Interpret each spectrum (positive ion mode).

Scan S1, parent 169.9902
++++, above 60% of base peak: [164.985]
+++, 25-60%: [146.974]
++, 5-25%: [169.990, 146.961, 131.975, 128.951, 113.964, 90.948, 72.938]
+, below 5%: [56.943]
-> Reads as inorganic or metal-containing ion. Confidence 0.80. Retention time: 947 s.

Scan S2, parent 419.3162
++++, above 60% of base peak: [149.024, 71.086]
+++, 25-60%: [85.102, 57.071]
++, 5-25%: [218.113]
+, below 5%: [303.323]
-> Fragments with one fitting formula: 149.024 C8H5O3+, 85.102 C6H13+, 71.086 C5H11+. Ranked ion formulas (unconfirmed): C26H43O4+, score 0.86. If right, neutral C26H42O4, [M+H]+. Retention time: 948 s.

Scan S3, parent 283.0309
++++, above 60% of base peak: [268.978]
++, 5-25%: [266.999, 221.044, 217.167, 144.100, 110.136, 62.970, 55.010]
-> Reads as inorganic or metal-containing ion. A better scan would help confirm this. Confidence 0.78. Retention time: 949 s.

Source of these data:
Mass spectrometer: Q Exactive HF
Study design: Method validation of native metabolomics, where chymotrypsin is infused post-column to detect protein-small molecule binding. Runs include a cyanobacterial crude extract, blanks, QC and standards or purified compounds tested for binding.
Run type: standard
Title: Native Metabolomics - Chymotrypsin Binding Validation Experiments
